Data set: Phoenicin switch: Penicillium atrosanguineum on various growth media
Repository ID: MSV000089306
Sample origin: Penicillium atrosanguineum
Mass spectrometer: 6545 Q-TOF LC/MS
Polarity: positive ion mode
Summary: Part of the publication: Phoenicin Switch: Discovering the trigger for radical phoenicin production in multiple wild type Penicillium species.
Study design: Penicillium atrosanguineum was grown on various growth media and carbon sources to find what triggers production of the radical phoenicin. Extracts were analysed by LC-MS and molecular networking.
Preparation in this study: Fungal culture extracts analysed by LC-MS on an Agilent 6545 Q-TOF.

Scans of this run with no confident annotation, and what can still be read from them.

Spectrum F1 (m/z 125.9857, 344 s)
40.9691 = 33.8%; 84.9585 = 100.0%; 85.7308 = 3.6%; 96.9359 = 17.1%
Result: Reads as inorganic or metal-containing ion. A better scan would help confirm this.

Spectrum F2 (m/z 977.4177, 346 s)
256.0942 = 34.9% "C13H15NNaO3+"; 257.0955 = 2.3%; 337.1316 = 2.0%; 349.1275 = 1.0%; 349.1619 = 1.5%; 456.2139 = 51.0%; 457.2148 = 2.1%; 500.2042 = 100.0%; 501.2092 = 3.7%
Result: Ion formula probably C56H62N2NaO12+.

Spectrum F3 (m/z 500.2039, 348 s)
149.0455 = 1.3%; 173.1317 = 1.1%; 255.0844 = 2.4%; 256.0938 = 100.0% "C13H15NNaO3+"; 257.0986 = 1.3%; 456.2132 = 40.4% "C27H31NNaO4+"; 457.2188 = 1.2%; 500.2042 = 50.5% "C28H31NNaO6+ (precursor)"
Result: Ion formula probably C28H31NNaO6+. This ion alone may not settle the call.

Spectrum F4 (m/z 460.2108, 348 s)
107.0484 = 65.1% "C7H7O+"; 128.0686 = 27.0%; 143.0893 = 20.3%; 144.0932 = 19.5% "C11H12+•"; 156.0938 = 41.2% "C12H12+•"; 166.0757 = 18.3%; 171.1153 = 28.6%; 185.0883 = 23.0%; 199.1109 = 100.0% "C14H15O+"; 227.1080 = 37.4%
Result: The ion is C28H30NO5+. A better scan would help confirm this.

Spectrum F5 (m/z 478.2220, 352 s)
185.0973 = 6.6%; 199.1113 = 43.5% "C14H15O+"; 201.1261 = 17.9% "C14H17O+"; 216.1014 = 7.2% "C13H14NO2+"; 227.1064 = 52.0% "C15H15O2+"; 234.1119 = 52.7% "C13H16NO3+"; 245.1166 = 100.0% "C15H17O3+"; 442.2003 = 15.0% "C28H28NO4+"; 460.2121 = 22.7% "C28H30NO5+"; 478.2195 = 32.7% "C28H32NO6+ (precursor)"
Result: C28H32NO6+; most likely C28H31NO6 as [M+H]+. No structure assigned.

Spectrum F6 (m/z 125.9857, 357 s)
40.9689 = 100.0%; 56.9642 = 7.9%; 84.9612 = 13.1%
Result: Reads as inorganic or metal-containing ion.

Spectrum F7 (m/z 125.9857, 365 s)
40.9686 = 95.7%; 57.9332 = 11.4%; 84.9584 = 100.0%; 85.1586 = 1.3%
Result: Reads as inorganic or metal-containing ion. A better scan would help confirm this.

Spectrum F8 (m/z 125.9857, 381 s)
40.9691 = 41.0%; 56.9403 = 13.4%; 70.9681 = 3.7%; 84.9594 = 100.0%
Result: Reads as inorganic or metal-containing ion.

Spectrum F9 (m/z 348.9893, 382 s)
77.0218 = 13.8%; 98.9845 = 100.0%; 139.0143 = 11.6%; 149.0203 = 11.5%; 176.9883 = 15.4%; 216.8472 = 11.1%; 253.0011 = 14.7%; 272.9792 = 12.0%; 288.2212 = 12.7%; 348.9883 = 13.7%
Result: Ion formula probably C9H18Cl3NaO4P+. A better scan would help confirm this.

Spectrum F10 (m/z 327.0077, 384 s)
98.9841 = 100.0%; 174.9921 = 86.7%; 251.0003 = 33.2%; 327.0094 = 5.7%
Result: Ion formula probably C9H19Cl3O4P+.

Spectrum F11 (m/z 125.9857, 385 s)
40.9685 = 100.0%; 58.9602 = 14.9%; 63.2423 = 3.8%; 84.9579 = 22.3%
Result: Reads as inorganic or metal-containing ion. A better scan would help confirm this.

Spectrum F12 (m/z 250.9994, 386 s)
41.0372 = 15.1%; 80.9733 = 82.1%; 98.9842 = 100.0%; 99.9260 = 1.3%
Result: Ion formula probably C6H14Cl2O4P+.

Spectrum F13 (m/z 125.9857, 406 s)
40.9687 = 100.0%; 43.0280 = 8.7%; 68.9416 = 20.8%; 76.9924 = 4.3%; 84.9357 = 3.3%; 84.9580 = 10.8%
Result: Reads as inorganic or metal-containing ion. A better scan would help confirm this.

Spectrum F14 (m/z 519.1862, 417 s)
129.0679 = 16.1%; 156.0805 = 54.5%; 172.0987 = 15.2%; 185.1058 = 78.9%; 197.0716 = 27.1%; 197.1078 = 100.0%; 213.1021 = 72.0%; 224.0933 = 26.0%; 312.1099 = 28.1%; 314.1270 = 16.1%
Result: Likely calcium adduct ion: CaC17H39N2O11S+.

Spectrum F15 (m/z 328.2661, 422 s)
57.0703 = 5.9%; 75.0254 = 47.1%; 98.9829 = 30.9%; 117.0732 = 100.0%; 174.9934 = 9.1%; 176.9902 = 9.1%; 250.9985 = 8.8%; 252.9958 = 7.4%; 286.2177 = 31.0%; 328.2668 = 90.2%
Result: Fragments with one fitting formula: 57.0703 C4H9+. Candidate ion formulas, none certain: C19H38NOS+, score 0.20.

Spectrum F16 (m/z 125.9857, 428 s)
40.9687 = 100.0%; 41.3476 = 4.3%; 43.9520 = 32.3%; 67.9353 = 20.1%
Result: Reads as inorganic or metal-containing ion.

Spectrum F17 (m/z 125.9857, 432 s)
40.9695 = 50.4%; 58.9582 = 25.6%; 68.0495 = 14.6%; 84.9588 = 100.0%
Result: Reads as inorganic or metal-containing ion.

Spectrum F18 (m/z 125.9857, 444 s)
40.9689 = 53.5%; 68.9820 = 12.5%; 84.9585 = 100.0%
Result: Reads as inorganic or metal-containing ion. A better scan would help confirm this.

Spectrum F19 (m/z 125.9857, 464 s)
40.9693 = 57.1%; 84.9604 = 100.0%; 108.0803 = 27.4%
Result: Reads as inorganic or metal-containing ion. A better scan would help confirm this.

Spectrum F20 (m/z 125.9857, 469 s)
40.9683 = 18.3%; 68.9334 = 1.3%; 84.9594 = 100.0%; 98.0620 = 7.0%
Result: Reads as inorganic or metal-containing ion. A better scan would help confirm this.

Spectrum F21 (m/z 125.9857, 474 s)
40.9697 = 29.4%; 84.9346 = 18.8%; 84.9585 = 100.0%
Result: Reads as inorganic or metal-containing ion.

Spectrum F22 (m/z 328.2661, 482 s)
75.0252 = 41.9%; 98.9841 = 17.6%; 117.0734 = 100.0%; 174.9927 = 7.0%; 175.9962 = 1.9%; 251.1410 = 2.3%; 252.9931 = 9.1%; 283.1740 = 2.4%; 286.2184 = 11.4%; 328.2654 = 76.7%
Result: Precursor loses C3H6 to 286.2184. Candidate ion formulas, none certain: C19H38NOS+, score 0.26.

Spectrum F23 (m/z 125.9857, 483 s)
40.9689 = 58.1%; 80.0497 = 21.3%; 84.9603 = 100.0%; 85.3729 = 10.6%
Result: Reads as inorganic or metal-containing ion. A better scan would help confirm this.

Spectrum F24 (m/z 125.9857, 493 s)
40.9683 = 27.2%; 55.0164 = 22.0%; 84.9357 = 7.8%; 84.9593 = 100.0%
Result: Reads as inorganic or metal-containing ion.

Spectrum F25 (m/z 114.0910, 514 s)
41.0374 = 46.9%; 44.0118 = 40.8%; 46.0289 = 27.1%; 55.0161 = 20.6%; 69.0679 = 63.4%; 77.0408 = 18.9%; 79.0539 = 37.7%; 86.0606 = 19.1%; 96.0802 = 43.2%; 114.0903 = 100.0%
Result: The ion is C6H12NO+. A better scan would help confirm this.

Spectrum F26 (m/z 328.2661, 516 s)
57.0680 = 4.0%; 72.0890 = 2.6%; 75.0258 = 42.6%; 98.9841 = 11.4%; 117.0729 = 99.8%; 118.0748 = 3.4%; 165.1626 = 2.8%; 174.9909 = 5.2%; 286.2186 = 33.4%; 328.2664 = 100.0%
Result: Precursor loses C3H6 to 286.2186. Candidate ion formulas, none certain: C19H38NOS+, score 0.27.

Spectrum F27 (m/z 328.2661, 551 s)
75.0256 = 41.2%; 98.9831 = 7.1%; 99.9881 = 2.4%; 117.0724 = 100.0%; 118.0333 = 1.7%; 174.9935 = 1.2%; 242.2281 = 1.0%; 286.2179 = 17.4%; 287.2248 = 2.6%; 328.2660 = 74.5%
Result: Precursor loses C3H6 to 286.2179. Candidate ion formulas, none certain: C19H38NOS+, score 0.24.

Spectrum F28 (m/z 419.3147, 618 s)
43.0539 = 12.3% "C3H7+"; 57.0690 = 31.1% "C4H9+"; 71.0853 = 100.0% "C5H11+"; 85.1011 = 75.9% "C6H13+"; 127.1475 = 36.2% "C9H19+"; 149.0226 = 74.1% "C8H5O3+"; 275.1616 = 12.0%; 293.1784 = 12.1%; 333.9458 = 4.8%; 419.3137 = 5.8% "C26H43O4+ (precursor)"
Result: [M+H]+ of C26H42O4; a weak lead is Diisononyl phthalate, CC(C)CCCCCCOC(=O)c1ccccc1C(=O)OCCCCCCC(C)C or something close to it. Class: Benzene and substituted derivatives.
Possible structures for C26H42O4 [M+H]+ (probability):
- Diisononyl phthalate, CC(C)CCCCCCOC(=O)c1ccccc1C(=O)OCCCCCCC(C)C: 0.64
- Bis(3,5,5-trimethylhexyl) phthalate, CC(CCOC(=O)c1ccccc1C(=O)OCCC(C)CC(C)(C)C)CC(C)(C)C: 0.08
- something else: 0.28

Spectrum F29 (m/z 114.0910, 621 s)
44.0115 = 28.1%; 55.0185 = 9.7% "C3H3O+"; 55.0544 = 40.2% "C4H7+"; 67.0549 = 4.7% "C5H7+"; 68.0490 = 24.7% "C4H6N+"; 69.0679 = 22.7%; 79.0540 = 19.2% "C6H7+"; 94.0649 = 22.3%; 96.0800 = 3.6% "C6H10N+"; 114.0905 = 100.0% "C6H12NO+ (precursor)"
Result: Likely Caprolactam, OC1=NCCCCC1 (C6H11NO, [M+H]+). Class: Lactams.
Possible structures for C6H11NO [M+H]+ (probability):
- Caprolactam, OC1=NCCCCC1: 0.87
- Cyclohexanone oxime, ON=C1CCCCC1: 0.03
- something else: 0.10

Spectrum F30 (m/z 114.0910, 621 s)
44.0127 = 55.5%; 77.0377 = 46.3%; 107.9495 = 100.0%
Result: C6H12NO+; most likely C6H11NO as [M+H]+. No structure assigned. Much of the strong signal is not assigned to this ion.
